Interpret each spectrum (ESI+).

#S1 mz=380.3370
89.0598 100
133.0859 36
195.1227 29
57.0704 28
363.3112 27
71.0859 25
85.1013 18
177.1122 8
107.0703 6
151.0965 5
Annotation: Likely 3,6,9,12-Tetraoxatetracosan-1-ol, CCCCCCCCCCCCOCCOCCOCCOCCO or a close isomer (C20H42O5, [M+NH4]+). Likely class: Organooxygen compounds. Estimated probability 0.79. Retention time: 5.5 min.
Structure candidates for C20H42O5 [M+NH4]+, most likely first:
  0.79 3,6,9,12-Tetraoxatetracosan-1-ol, CCCCCCCCCCCCOCCOCCOCCOCCO
  0.05 2-[2-[2-[2-(5-methylundecoxy)ethoxy]ethoxy]ethoxy]ethanol, CCCCCCC(C)CCCCOCCOCCOCCOCCO
  0.16 none of these
Fragment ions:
  57.0704 C4H9+
  71.0859 C5H11+
  85.1013 C6H13+
  107.0703 C4H11O3+
  151.0965 C6H15O4+
  195.1227 C8H19O5+ (C12H27N lost)
  363.3112 C20H43O5+ (NH3 lost)

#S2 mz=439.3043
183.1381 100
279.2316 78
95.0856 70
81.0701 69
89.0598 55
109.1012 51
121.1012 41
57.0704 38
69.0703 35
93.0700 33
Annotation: Ranked ion formulas (unconfirmed): C25H43O6+ 0.90. Under C25H43O6+: fragments: 279.2316 C18H31O2+, 183.1381 C11H19O2+, 109.1012 C8H13+, 95.0856 C7H11+, 93.0700 C7H9+, 81.0701 C6H9+, 69.0703 C5H9+, 57.0704 C4H9+. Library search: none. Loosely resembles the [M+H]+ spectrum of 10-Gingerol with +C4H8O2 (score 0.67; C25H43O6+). Retention time: 5.4 min.

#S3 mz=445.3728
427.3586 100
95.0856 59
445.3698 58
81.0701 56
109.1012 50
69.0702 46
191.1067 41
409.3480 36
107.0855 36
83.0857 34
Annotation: Ranked ion formulas (unconfirmed): C26H53O3S+ 0.52. If right, neutral C26H52O3S, [M+H]+. Under C26H53O3S+: peaks explained: 427.3586 C26H51O2S+, 409.3480 C26H49OS+, 109.1012 C8H13+, 107.0855 C8H11+, 95.0856 C7H11+, 83.0857 C6H11+, 81.0701 C6H9+, 69.0702 C5H9+. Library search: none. Retention time: 5.4 min.

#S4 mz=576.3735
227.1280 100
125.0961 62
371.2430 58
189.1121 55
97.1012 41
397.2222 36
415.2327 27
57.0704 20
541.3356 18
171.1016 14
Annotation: Best ion formula, uncertain: C29H54NO10+. Retention time: 5.3 min.
Fragment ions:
  57.0704 C4H9+
  97.1012 C7H13+
  171.1016 C9H15O3+
  189.1121 C9H17O4+
  227.1280 C12H19O4+
  371.2430 C20H35O6+
  415.2327 C21H35O8+ (C8H19NO2 lost)
  541.3356 C29H49O9+ (H2O + NH3 lost)

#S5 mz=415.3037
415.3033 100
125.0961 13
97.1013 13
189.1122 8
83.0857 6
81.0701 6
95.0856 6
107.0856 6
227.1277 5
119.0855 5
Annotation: Ranked ion formulas (unconfirmed): C23H43O6+ 0.52. If right, neutral C23H42O6, [M+H]+. Under C23H43O6+: fragments: 227.1277 C12H19O4+, 189.1122 C9H17O4+, 119.0855 C9H11+, 107.0856 C8H11+, 97.1013 C7H13+, 95.0856 C7H11+, 83.0857 C6H11+, 81.0701 C6H9+. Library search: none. Retention time: 5.3 min.

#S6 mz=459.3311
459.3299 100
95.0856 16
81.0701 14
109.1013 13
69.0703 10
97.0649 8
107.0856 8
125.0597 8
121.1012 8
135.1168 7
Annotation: Ranked ion formulas (unconfirmed): C25H47O7+ 0.58. If right, neutral C25H46O7, [M+H]+. Under C25H47O7+: fragment formulas: 135.1168 C10H15+, 125.0597 C7H9O2+, 109.1013 C8H13+, 107.0856 C8H11+, 97.0649 C6H9O+, 95.0856 C7H11+, 81.0701 C6H9+, 69.0703 C5H9+. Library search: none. Retention time: 5.4 min.

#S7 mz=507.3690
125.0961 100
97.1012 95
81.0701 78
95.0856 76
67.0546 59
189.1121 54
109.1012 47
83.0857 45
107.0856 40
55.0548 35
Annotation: Best ion formula, uncertain: C30H51O6+. Retention time: 5.4 min.
Fragment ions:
  55.0548 C4H7+
  67.0546 C5H7+
  81.0701 C6H9+
  83.0857 C6H11+
  95.0856 C7H11+
  97.1012 C7H13+
  107.0856 C8H11+
  109.1012 C8H13+
  189.1121 C9H17O4+

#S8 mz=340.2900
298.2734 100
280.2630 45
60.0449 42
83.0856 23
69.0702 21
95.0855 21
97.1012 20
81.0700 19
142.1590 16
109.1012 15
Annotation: Fragments with one fitting formula: 109.1012 C8H13+, 97.1012 C7H13+, 95.0855 C7H11+, 83.0856 C6H11+, 81.0700 C6H9+, 69.0702 C5H9+, 60.0449 C2H6NO+. Formula: undetermined. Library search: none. Retention time: 5.5 min.

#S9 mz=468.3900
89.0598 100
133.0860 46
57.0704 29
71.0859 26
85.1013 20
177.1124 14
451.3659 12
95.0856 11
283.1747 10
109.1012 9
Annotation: [M+NH4]+ of C24H50O7; a weak lead is Hexaethylene glycol monododecyl ether, CCCCCCCCCCCCOCCOCCOCCOCCOCCOCCO or something close to it. Estimated probability 0.55. Retention time: 5.5 min.
Structure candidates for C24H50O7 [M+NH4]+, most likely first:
  0.55 Hexaethylene glycol monododecyl ether, CCCCCCCCCCCCOCCOCCOCCOCCOCCOCCO
  0.45 none of these
Fragment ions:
  57.0704 C4H9+
  71.0859 C5H11+
  85.1013 C6H13+
  95.0856 C7H11+
  109.1012 C8H13+
  283.1747 C12H27O7+ (C12H27N lost)
  451.3659 C24H51O7+ (NH3 lost)

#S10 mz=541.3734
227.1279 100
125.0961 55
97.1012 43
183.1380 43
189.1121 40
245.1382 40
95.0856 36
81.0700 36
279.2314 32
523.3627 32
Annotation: Best ion formula, uncertain: C30H53O8+. Estimated probability 0.56. Retention time: 5.5 min.
Fragment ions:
  81.0700 C6H9+
  95.0856 C7H11+
  97.1012 C7H13+
  183.1380 C11H19O2+
  189.1121 C9H17O4+
  227.1279 C12H19O4+
  245.1382 C12H21O5+
  279.2314 C18H31O2+
  523.3627 C30H51O7+ (H2O lost)

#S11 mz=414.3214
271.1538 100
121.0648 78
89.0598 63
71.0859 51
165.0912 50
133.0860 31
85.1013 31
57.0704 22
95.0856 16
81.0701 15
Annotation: [M+NH4]+ of C23H40O5; a weak lead is nonoxynol 4, CCCCCCCCCc1ccc(OCCOCCOCCOCCO)cc1 or something close to it. Estimated probability 0.51. Retention time: 5.4 min.
Structure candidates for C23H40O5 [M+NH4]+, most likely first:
  0.30 CCCCCCC(C)(C)c1ccc(OCCOCCOCCOCCO)cc1
  0.19 nonoxynol 4, CCCCCCCCCc1ccc(OCCOCCOCCOCCO)cc1
  0.51 none of these
Fragment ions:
  57.0704 C4H9+
  71.0859 C5H11+
  81.0701 C6H9+
  85.1013 C6H13+
  95.0856 C7H11+
  121.0648 C8H9O+
  165.0912 C10H13O2+
  271.1538 C14H23O5+ (C9H21N lost)

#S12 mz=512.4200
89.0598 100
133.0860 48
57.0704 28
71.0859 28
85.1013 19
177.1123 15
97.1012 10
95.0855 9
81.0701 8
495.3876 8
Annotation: [M+NH4]+ of C26H54O8; a weak lead is Dodecylheptaglycol, CCCCCCCCCCCCOCCOCCOCCOCCOCCOCCOCCO or something close to it. Estimated probability 0.51. Retention time: 5.5 min.
Structure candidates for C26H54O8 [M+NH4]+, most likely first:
  0.51 Dodecylheptaglycol, CCCCCCCCCCCCOCCOCCOCCOCCOCCOCCOCCO
  0.49 none of these
Fragment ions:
  57.0704 C4H9+
  71.0859 C5H11+
  81.0701 C6H9+
  85.1013 C6H13+
  89.0598 C4H9O2+
  95.0855 C7H11+
  97.1012 C7H13+
  177.1123 C8H17O4+
  495.3876 C26H55O8+ (NH3 lost)

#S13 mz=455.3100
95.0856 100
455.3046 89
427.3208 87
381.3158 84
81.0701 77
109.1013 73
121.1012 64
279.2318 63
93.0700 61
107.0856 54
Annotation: Fragments with one fitting formula: 109.1013 C8H13+, 107.0856 C8H11+, 95.0856 C7H11+, 93.0700 C7H9+, 81.0701 C6H9+. Formula: undetermined. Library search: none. Retention time: 5.4 min.

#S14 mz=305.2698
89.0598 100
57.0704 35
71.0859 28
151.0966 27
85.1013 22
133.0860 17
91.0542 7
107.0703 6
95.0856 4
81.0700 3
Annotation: [M+H]+ of C17H36O4; a weak lead is 2-[2-(2-undecoxyethoxy)ethoxy]ethanol, CCCCCCCCCCCOCCOCCOCCO or something close to it. Estimated probability 0.70. Retention time: 5.4 min.
Structure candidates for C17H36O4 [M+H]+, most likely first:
  0.70 2-[2-(2-undecoxyethoxy)ethoxy]ethanol, CCCCCCCCCCCOCCOCCOCCO
  0.04 2-[2-[2-(2-methyldecoxy)ethoxy]ethoxy]ethanol, CCCCCCCCC(C)COCCOCCOCCO
  0.26 none of these
Fragment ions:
  57.0704 C4H9+
  71.0859 C5H11+
  85.1013 C6H13+
  91.0542 C7H7+
  107.0703 C4H11O3+ (C13H26O lost)
  151.0966 C6H15O4+ (C11H22 lost)

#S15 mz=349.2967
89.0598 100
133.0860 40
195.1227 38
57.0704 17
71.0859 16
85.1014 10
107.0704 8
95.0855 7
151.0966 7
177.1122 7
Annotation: [M+H]+ of C19H40O5; a weak lead is 2-[2-[2-(2-undecoxyethoxy)ethoxy]ethoxy]ethanol, CCCCCCCCCCCOCCOCCOCCOCCO or something close to it. Estimated probability 0.53. Retention time: 5.3 min.
Structure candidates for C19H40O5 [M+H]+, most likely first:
  0.53 2-[2-[2-(2-undecoxyethoxy)ethoxy]ethoxy]ethanol, CCCCCCCCCCCOCCOCCOCCOCCO
  0.05 2-[2-[2-[2-(3-methyldecoxy)ethoxy]ethoxy]ethoxy]ethanol, CCCCCCCC(C)CCOCCOCCOCCOCCO
  0.42 none of these
Fragment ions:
  57.0704 C4H9+
  71.0859 C5H11+
  85.1014 C6H13+
  95.0855 C7H11+
  107.0704 C4H11O3+
  151.0966 C6H15O4+ (C13H26O lost)
  195.1227 C8H19O5+ (C11H22 lost)

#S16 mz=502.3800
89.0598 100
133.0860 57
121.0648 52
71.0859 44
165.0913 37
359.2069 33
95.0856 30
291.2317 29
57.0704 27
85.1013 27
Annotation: Fragments with one fitting formula: 95.0856 C7H11+, 89.0598 C4H9O2+, 85.1013 C6H13+, 71.0859 C5H11+, 57.0704 C4H9+. Possible markers: 89.0598 (polyethylene glycol unit). Formula: undetermined. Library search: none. Retention time: 5.4 min.

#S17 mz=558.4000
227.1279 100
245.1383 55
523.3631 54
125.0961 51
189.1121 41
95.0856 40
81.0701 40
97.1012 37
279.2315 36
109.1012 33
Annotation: Best ion formula, uncertain: C30H56NO8+. Retention time: 5.4 min.
Fragment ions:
  81.0701 C6H9+
  95.0856 C7H11+
  97.1012 C7H13+
  109.1012 C8H13+
  189.1121 C9H17O4+
  227.1279 C12H19O4+
  245.1383 C12H21O5+
  279.2315 C18H31O2+
  523.3631 C30H51O7+ (H2O + NH3 lost)

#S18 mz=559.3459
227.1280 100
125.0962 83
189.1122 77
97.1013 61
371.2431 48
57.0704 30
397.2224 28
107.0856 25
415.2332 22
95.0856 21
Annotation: Best ion formula, uncertain: C29H51O10+. Retention time: 5.3 min.
Fragment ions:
  57.0704 C4H9+
  95.0856 C7H11+
  97.1013 C7H13+
  107.0856 C8H11+
  189.1122 C9H17O4+
  227.1280 C12H19O4+
  371.2431 C20H35O6+ (C9H16O4 lost)
  397.2224 C21H33O7+ (C8H18O3 lost)
  415.2332 C21H35O8+ (C8H16O2 lost)

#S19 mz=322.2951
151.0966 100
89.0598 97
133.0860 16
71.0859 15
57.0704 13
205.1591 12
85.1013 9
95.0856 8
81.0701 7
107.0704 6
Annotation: [M+NH4]+ of C17H36O4; a weak lead is 2-[2-(2-undecoxyethoxy)ethoxy]ethanol, CCCCCCCCCCCOCCOCCOCCO or something close to it. Estimated probability 0.69. Retention time: 5.3 min.
Structure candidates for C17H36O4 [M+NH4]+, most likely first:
  0.69 2-[2-(2-undecoxyethoxy)ethoxy]ethanol, CCCCCCCCCCCOCCOCCOCCO
  0.31 none of these
Fragment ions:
  57.0704 C4H9+
  71.0859 C5H11+
  81.0701 C6H9+
  85.1013 C6H13+
  95.0856 C7H11+
  107.0704 C4H11O3+
  151.0966 C6H15O4+ (C11H25N lost)

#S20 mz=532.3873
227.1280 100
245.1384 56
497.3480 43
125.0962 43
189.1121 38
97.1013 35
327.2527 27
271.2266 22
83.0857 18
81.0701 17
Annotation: Best ion formula, uncertain: C28H54NO8+. Retention time: 5.4 min.
Fragment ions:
  81.0701 C6H9+
  83.0857 C6H11+
  97.1013 C7H13+
  189.1121 C9H17O4+
  227.1280 C12H19O4+
  245.1384 C12H21O5+
  271.2266 C16H31O3+
  327.2527 C19H35O4+
  497.3480 C28H49O7+ (H2O + NH3 lost)

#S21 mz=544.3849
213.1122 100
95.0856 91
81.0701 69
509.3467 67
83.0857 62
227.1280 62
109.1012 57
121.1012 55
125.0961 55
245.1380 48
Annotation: Mass differences fit H2O + NH3 to 509.3467. Fragments with one fitting formula: 109.1012 C8H13+, 95.0856 C7H11+, 83.0857 C6H11+, 81.0701 C6H9+. Ranked ion formulas (unconfirmed): C29H54NO8+ 0.42. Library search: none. Retention time: 5.4 min.

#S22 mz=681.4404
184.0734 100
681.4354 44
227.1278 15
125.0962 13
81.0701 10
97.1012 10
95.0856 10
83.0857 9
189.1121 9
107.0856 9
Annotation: Fragments with one fitting formula: 107.0856 C8H11+, 97.1012 C7H13+, 95.0856 C7H11+, 83.0857 C6H11+, 81.0701 C6H9+. Formula: undetermined. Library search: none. Retention time: 5.5 min.

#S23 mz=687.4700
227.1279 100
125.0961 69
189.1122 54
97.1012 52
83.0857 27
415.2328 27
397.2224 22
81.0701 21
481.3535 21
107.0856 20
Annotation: Best ion formula, uncertain: C37H67O11+. Retention time: 5.5 min.
Fragment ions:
  81.0701 C6H9+
  83.0857 C6H11+
  97.1012 C7H13+
  107.0856 C8H11+
  189.1122 C9H17O4+
  227.1279 C12H19O4+
  397.2224 C21H33O7+
  415.2328 C21H35O8+
  481.3535 C28H49O6+

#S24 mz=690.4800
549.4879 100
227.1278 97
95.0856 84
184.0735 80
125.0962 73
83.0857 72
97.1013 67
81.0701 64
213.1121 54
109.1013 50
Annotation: Fragments with one fitting formula: 109.1013 C8H13+, 97.1013 C7H13+, 95.0856 C7H11+, 83.0857 C6H11+, 81.0701 C6H9+. Ranked ion formulas (unconfirmed): C36H68NO11+ 0.22. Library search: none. Retention time: 5.5 min.

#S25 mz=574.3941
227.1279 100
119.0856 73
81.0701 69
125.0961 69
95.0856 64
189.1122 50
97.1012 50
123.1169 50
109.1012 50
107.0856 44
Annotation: Best ion formula, uncertain: C30H56NO9+. Retention time: 5.5 min.
Fragment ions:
  81.0701 C6H9+
  95.0856 C7H11+
  97.1012 C7H13+
  107.0856 C8H11+
  109.1012 C8H13+
  119.0856 C9H11+
  123.1169 C9H15+
  189.1122 C9H17O4+
  227.1279 C12H19O4+

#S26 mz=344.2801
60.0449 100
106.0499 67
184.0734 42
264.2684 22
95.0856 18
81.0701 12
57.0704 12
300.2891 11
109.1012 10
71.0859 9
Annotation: Mass differences fit CO2 to 300.2891. Fragments with one fitting formula: 109.1012 C8H13+, 106.0499 C3H8NO3+, 95.0856 C7H11+, 81.0701 C6H9+, 71.0859 C5H11+, 60.0449 C2H6NO+, 57.0704 C4H9+. Formula: undetermined. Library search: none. Retention time: 5.4 min.

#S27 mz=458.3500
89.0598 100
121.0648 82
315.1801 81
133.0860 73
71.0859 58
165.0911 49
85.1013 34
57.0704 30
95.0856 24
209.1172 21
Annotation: [M+NH4]+ of C25H44O6; a weak lead is CCCCCCCCCc1ccc(OCCOCCOCCOCCOCCO)cc1 or something close to it. Estimated probability 0.50. Retention time: 5.4 min.
Structure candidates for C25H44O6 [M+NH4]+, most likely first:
  0.15 CCCCCCC(C)(C)c1ccc(OCCOCCOCCOCCOCCO)cc1
  0.12 CCCCCCCCCc1ccc(OCCOCCOCCOCCOCCO)cc1
  0.73 none of these
Fragment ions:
  57.0704 C4H9+
  71.0859 C5H11+
  85.1013 C6H13+
  95.0856 C7H11+
  121.0648 C8H9O+
  165.0911 C10H13O2+
  209.1172 C12H17O3+
  315.1801 C16H27O6+ (C9H21N lost)

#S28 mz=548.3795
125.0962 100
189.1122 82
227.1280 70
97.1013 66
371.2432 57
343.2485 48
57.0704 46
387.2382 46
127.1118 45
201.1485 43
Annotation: Best ion formula, uncertain: C28H54NO9+. Retention time: 5.3 min.
Fragment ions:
  57.0704 C4H9+
  97.1013 C7H13+
  127.1118 C8H15O+
  189.1122 C9H17O4+
  201.1485 C11H21O3+
  227.1280 C12H19O4+
  343.2485 C19H35O5+
  371.2432 C20H35O6+ (C8H19NO3 lost)
  387.2382 C20H35O7+ (C8H19NO2 lost)

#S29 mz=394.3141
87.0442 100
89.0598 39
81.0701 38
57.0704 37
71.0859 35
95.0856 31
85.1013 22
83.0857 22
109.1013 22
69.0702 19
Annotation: Best ion formula, uncertain: C20H44NO6+. Estimated probability 0.52. Retention time: 5.5 min.
Structure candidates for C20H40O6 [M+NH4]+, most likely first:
  0.27 methyl 3-[2-[2-(2-decoxyethoxy)ethoxy]ethoxy]propanoate, CCCCCCCCCCOCCOCCOCCOCCC(=O)OC
  0.03 4-[2-[2-(2-decoxyethoxy)ethoxy]ethoxy]butanoic acid, CCCCCCCCCCOCCOCCOCCOCCCC(=O)O
  0.70 none of these
Fragment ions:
  57.0704 C4H9+
  69.0702 C5H9+
  71.0859 C5H11+
  81.0701 C6H9+
  83.0857 C6H11+
  85.1013 C6H13+
  87.0442 C4H7O2+
  89.0598 C4H9O2+
  95.0856 C7H11+
  109.1013 C8H13+

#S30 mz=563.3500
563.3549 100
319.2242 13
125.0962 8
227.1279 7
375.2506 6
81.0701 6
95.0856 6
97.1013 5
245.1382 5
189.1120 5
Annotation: Fragments with one fitting formula: 97.1013 C7H13+, 95.0856 C7H11+, 81.0701 C6H9+. Formula: undetermined. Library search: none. Retention time: 5.5 min.

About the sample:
Source: Homo sapiens
MS platform: Q Exactive
Material: nasal cavity
Clinical group: healthy
Method: C18 positive ESI, Q Exactive
Extract: ethanol-water (9:1)
Data set: Amerindians UrbanizationGradient
Keywords: feces, urine, skin, urban
